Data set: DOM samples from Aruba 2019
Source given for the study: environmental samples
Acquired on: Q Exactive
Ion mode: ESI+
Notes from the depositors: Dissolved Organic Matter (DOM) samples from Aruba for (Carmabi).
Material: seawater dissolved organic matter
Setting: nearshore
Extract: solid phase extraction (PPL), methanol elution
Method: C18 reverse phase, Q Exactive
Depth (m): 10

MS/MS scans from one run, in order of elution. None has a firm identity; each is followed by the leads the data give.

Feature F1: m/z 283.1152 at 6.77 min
Top (over 70%): [283.1151 [C12H20NaO6+ (precursor)]]
Mid (10 to 30%): [173.0595 [C11H9O2+ loss of CH11NaO4], 221.1169]
Low (up to 10%): [83.0498 [C5H7O+], 93.0705 [C7H9+ loss of C5H11NaO6], 95.0859 [C7H11+ loss of C5H9NaO6], 105.0700 [C8H9+ loss of C4H11NaO6], 107.0858 [C8H11+ loss of C4H9NaO6], 109.0652 [C7H9O+ loss of C5H11NaO5], 109.1014 [C8H13+ loss of C4H7NaO6], 113.0603 [C6H9O2+ loss of C6H11NaO4], 119.0858 [C9H11+ loss of C3H9NaO6], 121.0650 [C8H9O+ loss of C4H11NaO5], 121.1013 [C9H13+ loss of C3H7NaO6], 123.0807 [C8H11O+ loss of C4H9NaO5], 125.0962 [C8H13O+ loss of C4H7NaO5], 133.1013 [C10H13+ loss of C2H7NaO6], 145.1008 [C11H13+ loss of CH7NaO6], 149.0958 [C10H13O+ loss of C2H7NaO5], 159.1168, 161.0960 [C11H13O+ loss of CH7NaO5], 163.1115 [C11H15O+ loss of CH5NaO5], 177.0910 [C11H13O2+ loss of CH7NaO4], 177.1273, 181.0860 [C10H13O3+ loss of C2H7NaO3], 188.0830 [C12H12O2+•], 189.0908 [C12H13O2+ loss of H7NaO4], 205.0860 [C12H13O3+ loss of H7NaO3], 205.1221, 211.0577 [C8H12NaO5+ loss of C4H8O], 219.1379, 223.1303, 237.1112, 247.1317, 251.1273, 265.1435]
-> The ion is C12H20NaO6+. Another ion of the same compound would help confirm this.

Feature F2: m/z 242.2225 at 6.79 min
Top (over 70%): [242.2226 [C13H28N3O+ (precursor)]]
Mid (10 to 30%): [140.1182 [C7H14N3+ loss of C6H14O], 154.1338 [C8H16N3+ loss of C5H12O]]
Low (up to 10%): [98.0968, 107.0858 [C8H11+ loss of C5H17N3O], 112.1122, 141.1384 [C8H17N2+ loss of C5H11NO], 147.1169, 160.1205, 178.1307, 196.1705, 207.1379, 210.1964 [C12H24N3+ loss of CH4O], 224.1354, 224.1641, 225.1487]
-> Likely formula C13H27N3O ([M+H]+, ion C13H28N3O+).

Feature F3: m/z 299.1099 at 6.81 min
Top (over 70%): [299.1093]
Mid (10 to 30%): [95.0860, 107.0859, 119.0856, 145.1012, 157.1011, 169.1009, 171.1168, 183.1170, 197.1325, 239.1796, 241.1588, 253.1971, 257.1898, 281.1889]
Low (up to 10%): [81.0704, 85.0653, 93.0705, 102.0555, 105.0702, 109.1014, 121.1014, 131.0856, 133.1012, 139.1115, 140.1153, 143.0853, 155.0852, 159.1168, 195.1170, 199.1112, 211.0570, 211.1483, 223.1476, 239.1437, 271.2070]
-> The ion is C12H20NaO7+. Another ion of the same compound would help confirm this.

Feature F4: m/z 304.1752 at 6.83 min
Top (over 70%): [204.1019 [C12H14NO2+ loss of C2H12O4], 212.1646 [C12H22NO2+ loss of C2H4O4]]
High (30 to 70%): [146.0447 [C5H8NO4+ loss of C9H18O2], 191.0815, 258.1121, 259.1440]
Mid (10 to 30%): [76.0398 [C2H6NO2+], 81.0704 [C6H9+], 91.0546 [C7H7+], 95.0859 [C7H11+], 107.0858 [C8H11+ loss of C6H15NO6], 109.1014 [C8H13+ loss of C6H13NO6], 111.1169 [C8H15+ loss of C6H11NO6], 128.0340 [C5H6NO3+ loss of C9H20O3], 137.1325 [C10H17+ loss of C4H9NO6], 186.1494 [C10H20NO2+ loss of C4H6O4], 216.1029 [C13H14NO2+ loss of CH12O4], 244.1414, 272.1866, 286.1072, 286.1513, 287.1638]
Low (up to 10%): [79.0547 [C6H7+], 93.0705 [C7H9+], 102.0552 [C4H8NO2+], 105.0701 [C8H9+ loss of C6H17NO6], 119.0859 [C9H11+ loss of C5H15NO6], 120.0810 [C8H10N+ loss of C6H16O6], 121.1015 [C9H13+ loss of C5H13NO6], 133.1011 [C10H13+ loss of C4H13NO6], 135.1169 [C10H15+ loss of C4H11NO6], 145.1014 [C11H13+ loss of C3H13NO6], 187.0748 [C12H11O2+ loss of C2H15NO4], 223.1328 [C13H19O3+ loss of CH7NO3], 251.1647, 286.1862]
-> Ion formula probably C14H26NO6+.

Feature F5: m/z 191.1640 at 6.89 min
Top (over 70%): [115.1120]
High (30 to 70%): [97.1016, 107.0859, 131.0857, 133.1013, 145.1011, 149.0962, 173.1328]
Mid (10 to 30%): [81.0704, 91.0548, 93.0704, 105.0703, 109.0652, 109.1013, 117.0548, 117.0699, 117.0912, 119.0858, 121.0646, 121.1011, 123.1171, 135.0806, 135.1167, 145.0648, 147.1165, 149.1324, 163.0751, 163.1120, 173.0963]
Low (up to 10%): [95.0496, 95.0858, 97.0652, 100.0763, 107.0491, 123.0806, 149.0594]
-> Ion formula probably C10H23O3+. A better scan would help confirm this.

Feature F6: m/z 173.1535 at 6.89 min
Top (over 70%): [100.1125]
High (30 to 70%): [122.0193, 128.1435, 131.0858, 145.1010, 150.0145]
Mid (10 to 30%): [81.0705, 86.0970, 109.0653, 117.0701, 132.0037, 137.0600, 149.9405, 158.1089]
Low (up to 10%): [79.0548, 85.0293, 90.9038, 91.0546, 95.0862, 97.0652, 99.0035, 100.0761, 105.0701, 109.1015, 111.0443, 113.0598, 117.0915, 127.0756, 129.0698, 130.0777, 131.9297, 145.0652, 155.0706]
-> Fragments with one fitting formula: 128.1435 C8H18N+, 117.0915 C6H13O2+, 100.1125 C6H14N+, 100.0761 C5H10NO+.

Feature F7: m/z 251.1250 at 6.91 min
Top (over 70%): [251.1260 [C12H20NaO4+ (precursor)]]
Mid (10 to 30%): [107.0858 [C8H11+ loss of C4H9NaO4], 145.1011 [C11H13+ loss of CH7NaO4], 159.1169 [C12H15+ loss of H5NaO4], 205.1226, 233.1169, 233.1534]
Low (up to 10%): [81.0705 [C6H9+ loss of C6H11NaO4], 83.0496 [C5H7O+ loss of C7H13NaO3], 93.0702 [C7H9+ loss of C5H11NaO4], 95.0861 [C7H11+ loss of C5H9NaO4], 105.0702 [C8H9+ loss of C4H11NaO4], 109.0653 [C7H9O+ loss of C5H11NaO3], 109.1015 [C8H13+ loss of C4H7NaO4], 119.0857 [C9H11+ loss of C3H9NaO4], 121.1014 [C9H13+ loss of C3H7NaO4], 123.0806 [C8H11O+ loss of C4H9NaO3], 131.0857 [C10H11+ loss of C2H9NaO4], 133.1012 [C10H13+ loss of C2H7NaO4], 135.0809 [C9H11O+ loss of C3H9NaO3], 147.1165 [C11H15+ loss of CH5NaO4], 149.0961 [C10H13O+ loss of C2H7NaO3], 151.0751 [C9H11O2+ loss of C3H9NaO2], 163.1115 [C11H15O+ loss of CH5NaO3], 173.0960 [C12H13O+ loss of H7NaO3], 175.1116 [C12H15O+ loss of H5NaO3], 177.0915 [C11H13O2+ loss of CH7NaO2], 177.1272 [C12H17O+ loss of H3NaO3], 187.1120, 187.1480, 191.1063 [C12H15O2+ loss of H5NaO2], 191.1427, 205.1584, 209.1171 [C12H17O3+ loss of H3NaO], 215.1065, 215.1426]
-> Likely formula C12H20O4 ([M+Na]+, ion C12H20NaO4+).

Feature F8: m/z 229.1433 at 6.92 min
Top (over 70%): [147.1168 [C11H15+ loss of CH6O4], 229.1427 [C12H21O4+ (precursor)]]
High (30 to 70%): [81.0704 [C6H9+ loss of C6H12O4], 165.1273 [C11H17O+ loss of CH2O2 + H2O]]
Mid (10 to 30%): [91.0548 [C7H7+ loss of C5H14O4], 95.0859 [C7H11+ loss of C5H10O4], 105.0703 [C8H9+ loss of C4H12O4], 107.0860 [C8H11+ loss of C4H10O4], 111.0445 [C6H7O2+ loss of C6H14O2], 119.0857 [C9H11+ loss of C3H10O4], 121.1013 [C9H13+ loss of C3H8O4], 123.1170 [C9H15+ loss of C3H6O4], 129.0546 [C6H9O3+ loss of C6H12O], 152.1147, 157.1013 [C12H13+ loss of H8O4], 175.1115 [C12H15O+ loss of 3 H2O]]
Low (up to 10%): [79.0546 [C6H7+ loss of C6H14O4], 83.0494 [C5H7O+ loss of C7H14O3], 85.0652 [C5H9O+ loss of C7H12O3], 93.0702 [C7H9+ loss of C5H12O4], 97.0650 [C6H9O+ loss of C6H12O3], 101.0598 [C5H9O2+ loss of C7H12O2], 109.0652 [C7H9O+ loss of C5H12O3], 109.1015 [C8H13+ loss of C4H8O4], 131.0852 [C10H11+ loss of C2H10O4], 133.1015 [C10H13+ loss of C2H8O4], 151.1117 [C10H15O+ loss of C2H6O3], 155.0851, 169.1007, 173.0952, 183.1162, 193.1220 [C12H17O2+ loss of 2 H2O], 194.1257, 211.1112, 211.1322 [C12H19O3+ loss of H2O], 212.1360]
-> Likely the lipid FA 12:2;O2 (C12H20O4, [M+H]+).

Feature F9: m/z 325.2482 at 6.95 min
Top (over 70%): [273.1848, 290.2112 [C18H28NO2+ loss of H2O + NH3]]
High (30 to 70%): [147.1169 [C11H15+ loss of C7H18N2O3], 175.1117 [C12H15O+ loss of C6H18N2O2], 255.1743, 272.2007 [C18H26NO+ loss of 2 H2O + NH3]]
Mid (10 to 30%): [81.0704 [C6H9+], 91.0546 [C7H7+], 93.0704 [C7H9+], 95.0860 [C7H11+], 105.0703 [C8H9+], 107.0858 [C8H11+], 119.0857 [C9H11+], 121.1013 [C9H13+], 131.0856 [C10H11+ loss of C8H22N2O3], 133.1012 [C10H13+ loss of C8H20N2O3], 135.1169 [C10H15+ loss of C8H18N2O3], 145.1012 [C11H13+ loss of C7H20N2O3], 149.0961 [C10H13O+ loss of C8H20N2O2], 149.1323 [C11H17+ loss of C7H16N2O3], 157.1011 [C12H13+ loss of C6H20N2O3], 159.1171 [C12H15+ loss of C6H18N2O3], 161.0960 [C11H13O+ loss of C7H20N2O2], 163.1118 [C11H15O+ loss of C7H18N2O2], 171.1167 [C13H15+ loss of C5H18N2O3], 189.1273, 207.1378 [C13H19O2+ loss of C5H14N2O], 213.1636 [C16H21+ loss of C2H12N2O3], 227.1790 [C17H23+ loss of CH10N2O3], 237.1638, 245.1900 [C17H25O+ loss of CH8N2O2], 262.2164 [C17H28NO+ loss of CH5NO2], 291.1952, 307.1543, 308.2217 [C18H30NO3+ loss of NH3], 325.2487 [C18H33N2O3+ (precursor)]]
-> Likely formula C18H32N2O3 ([M+H]+, ion C18H33N2O3+). A better scan would help confirm this.

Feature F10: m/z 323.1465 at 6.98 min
Top (over 70%): [323.1469 [C15H24NaO6+ (precursor)]]
Mid (10 to 30%): [209.0807 [C11H13O4+ loss of C4H11NaO2], 305.1372 [C15H22NaO5+ loss of H2O], 305.1750]
Low (up to 10%): [93.0704 [C7H9+], 95.0495 [C6H7O+], 95.0860 [C7H11+], 105.0702 [C8H9+], 107.0858 [C8H11+], 109.0651 [C7H9O+], 109.1015 [C8H13+], 119.0857 [C9H11+], 121.1014 [C9H13+], 123.0807 [C8H11O+], 133.1014 [C10H13+ loss of C5H11NaO6], 135.0803 [C9H11O+ loss of C6H13NaO5], 137.0963 [C9H13O+ loss of C6H11NaO5], 145.1012 [C11H13+ loss of C4H11NaO6], 157.1014 [C12H13+ loss of C3H11NaO6], 159.1174 [C12H15+ loss of C3H9NaO6], 163.1113 [C11H15O+ loss of C4H9NaO5], 165.0910 [C10H13O2+ loss of C5H11NaO4], 171.1169 [C13H15+ loss of C2H9NaO6], 173.1324 [C13H17+ loss of C2H7NaO6], 175.1112 [C12H15O+ loss of C3H9NaO5], 205.1219 [C13H17O2+ loss of C2H7NaO4], 231.1381 [C15H19O2+ loss of H5NaO4], 241.1583, 245.1539, 247.1328 [C15H19O3+ loss of H5NaO3], 249.1112, 259.1327, 259.1694, 265.1424, 277.1798, 287.1647]
-> The ion is C15H24NaO6+. Another ion of the same compound would help confirm this.

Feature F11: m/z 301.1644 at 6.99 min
Top (over 70%): [247.1327 [C15H19O3+ loss of 3 H2O]]
High (30 to 70%): [219.1378 [C14H19O2+ loss of CH6O4]]
Mid (10 to 30%): [95.0860 [C7H11+], 159.1165 [C12H15+ loss of C3H10O6], 173.1324 [C13H17+ loss of C2H8O6], 211.1505, 229.1228 [C15H17O2+ loss of H8O4], 265.1410]
Low (up to 10%): [81.0705 [C6H9+], 93.0704 [C7H9+], 101.0600 [C5H9O2+], 105.0701 [C8H9+ loss of C7H16O6], 107.0860 [C8H11+ loss of C7H14O6], 109.1013 [C8H13+ loss of C7H12O6], 111.0443 [C6H7O2+ loss of C9H18O4], 119.0856 [C9H11+ loss of C6H14O6], 121.1013 [C9H13+ loss of C6H12O6], 123.0807 [C8H11O+ loss of C7H14O5], 127.1119 [C8H15O+ loss of C7H10O5], 131.0859 [C10H11+ loss of C5H14O6], 133.1014 [C10H13+ loss of C5H12O6], 143.0859 [C11H11+ loss of C4H14O6], 145.1011 [C11H13+ loss of C4H12O6], 149.0962 [C10H13O+ loss of C5H12O5], 157.1010 [C12H13+ loss of C3H12O6], 161.0962 [C11H13O+ loss of C4H12O5], 171.1166 [C13H15+ loss of C2H10O6], 183.1173 [C14H15+ loss of CH10O6], 183.1570, 187.1118 [C13H15O+ loss of C2H10O5], 201.1270 [C14H17O+ loss of CH8O5], 242.1460, 243.0989, 255.1367, 283.1691, 283.2040]
-> Likely formula C15H24O6 ([M+H]+, ion C15H25O6+).

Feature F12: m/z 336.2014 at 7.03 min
Top (over 70%): [101.0601 [C5H9O2+]]
High (30 to 70%): [247.1174 [C11H19O6+ loss of C4H11NO]]
Mid (10 to 30%): [111.0443 [C6H7O2+], 129.0547 [C6H9O3+], 147.0652 [C6H11O4+ loss of C9H19NO3], 300.1609, 319.1543]
Low (up to 10%): [83.0499, 95.0859, 107.0859, 109.0651, 109.1014, 115.0756, 119.0859, 121.0648 [C8H9O+], 133.1015, 145.1015, 161.0960, 168.1384 [C10H18NO+ loss of C5H12O6], 171.1169, 174.1362, 216.1461, 227.1429, 229.1064, 243.1013, 255.1390, 255.1743, 273.1486, 283.1331, 283.1696, 300.2036, 301.1392, 301.1773, 318.1732, 318.2130, 319.1902]
-> Likely formula C15H26O7 ([M+NH4]+, ion C15H30NO7+).
Chance of each structure for C15H26O7 [M+NH4]+: 5-[6-(4-hydroxybutoxy)-6-oxohexanoyl]oxypentanoic acid, O=C(O)CCCCOC(=O)CCCCC(=O)OCCCCO: 0.20 | none of these: 0.80

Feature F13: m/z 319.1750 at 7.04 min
Top (over 70%): [101.0601 [C5H9O2+]]
High (30 to 70%): [81.0704 [C6H9+], 93.0703 [C7H9+], 95.0860 [C7H11+], 105.0702 [C8H9+], 107.0859 [C8H11+], 109.1016 [C8H13+], 119.0857 [C9H11+], 121.1014 [C9H13+ loss of C6H14O7], 123.0807 [C8H11O+ loss of C7H16O6], 131.0858 [C10H11+ loss of C5H16O7], 133.1012 [C10H13+ loss of C5H14O7], 143.0853 [C11H11+ loss of C4H16O7], 145.1011 [C11H13+ loss of C4H14O7], 147.1171 [C11H15+ loss of C4H12O7], 157.1010 [C12H13+ loss of C3H14O7], 159.1168 [C12H15+ loss of C3H12O7], 171.1164 [C13H15+ loss of C2H12O7], 173.1324 [C13H17+ loss of C2H10O7], 185.1322 [C14H17+ loss of CH10O7], 197.1319, 199.1488, 255.1380, 283.1693, 301.1433, 301.1799, 301.2137]
Mid (10 to 30%): [111.0442 [C6H7O2+], 135.0806 [C9H11O+ loss of C6H16O6], 137.0963 [C9H13O+ loss of C6H14O6], 175.1122 [C12H15O+ loss of C3H12O6], 183.1172 [C14H15+ loss of CH12O7], 227.1434, 227.1815, 259.1686, 283.2053]
-> Ion formula probably C15H27O7+.

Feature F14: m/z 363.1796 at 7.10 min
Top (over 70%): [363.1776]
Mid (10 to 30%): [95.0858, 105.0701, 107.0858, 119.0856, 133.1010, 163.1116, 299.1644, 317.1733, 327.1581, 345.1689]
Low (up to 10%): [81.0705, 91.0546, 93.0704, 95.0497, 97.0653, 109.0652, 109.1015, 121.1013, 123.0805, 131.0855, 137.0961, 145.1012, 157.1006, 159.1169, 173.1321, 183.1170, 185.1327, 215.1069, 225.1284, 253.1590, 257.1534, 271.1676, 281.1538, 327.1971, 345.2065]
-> Neutral losses: H2O to 345.1689, 2 H2O to 327.1581, CH2O2 + H2O to 299.1644, C6H12O6 to 183.1170. Fragments with one fitting formula: 163.1116 C11H15O+, 159.1169 C12H15+, 145.1012 C11H13+, 137.0961 C9H13O+, 133.1010 C10H13+, 131.0855 C10H11+, 123.0805 C8H11O+, 121.1013 C9H13+, 119.0856 C9H11+, 109.1015 C8H13+, 109.0652 C7H9O+, 107.0858 C8H11+, 105.0701 C8H9+, 97.0653 C6H9O+, 95.0858 C7H11+, 95.0497 C6H7O+, 93.0704 C7H9+, 91.0546 C7H7+.

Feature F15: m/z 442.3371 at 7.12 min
Top (over 70%): [117.0912 [C6H13O2+]]
High (30 to 70%): [175.1329 [C9H19O3+]]
Mid (10 to 30%): [115.0756 [C6H11O2+], 233.1746 [C12H25O4+], 425.3106 [C21H45O8+ loss of NH3]]
Low (up to 10%): [87.0446, 97.0652, 99.0808 [C6H11O+], 101.0964 [C6H13O+], 251.1853 [C12H27O5+ loss of C9H21NO3], 291.2160]
-> Likely PPG (7), CC(O)COC(C)COC(C)COC(C)COC(C)COC(C)COC(C)CO (C21H44O8, [M+NH4]+).
Chance of each structure for C21H44O8 [M+NH4]+: PPG (7), CC(O)COC(C)COC(C)COC(C)COC(C)COC(C)COC(C)CO: 0.76 | CC(O)COCC(C)OCC(C)OCC(C)OCC(C)OCC(C)OCC(C)O: 0.04 | none of these: 0.20

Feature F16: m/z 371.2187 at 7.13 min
Top (over 70%): [106.0655 [C7H8N+], 199.1230 [C13H15N2+ loss of C6H12N4O2], 285.1709 [C16H21N4O+ loss of C3H6N2O]]
High (30 to 70%): [371.2189 [C19H27N6O2+ (precursor)]]
Mid (10 to 30%): [192.1130 [C10H14N3O+ loss of C9H13N3O], 225.1024 [C14H13N2O+ loss of C5H14N4O], 311.1502 [C17H19N4O2+ loss of C2H8N2]]
Low (up to 10%): [87.0559 [C3H7N2O+], 132.0446 [C8H6NO+], 224.0939, 241.1210]
-> Tentatively CN(C)NC(=O)Nc1ccc(Cc2ccc(NC(=O)NN(C)C)cc2)cc1 (C19H26N6O2, [M+H]+). Likely class: Benzene and substituted derivatives.
Chance of each structure for C19H26N6O2 [M+H]+: CN(C)NC(=O)Nc1ccc(Cc2ccc(NC(=O)NN(C)C)cc2)cc1: 0.53 | CN(C)NC(=O)Nc1ccccc1Cc1ccccc1NC(=O)NN(C)C: 0.05 | none of these: 0.42
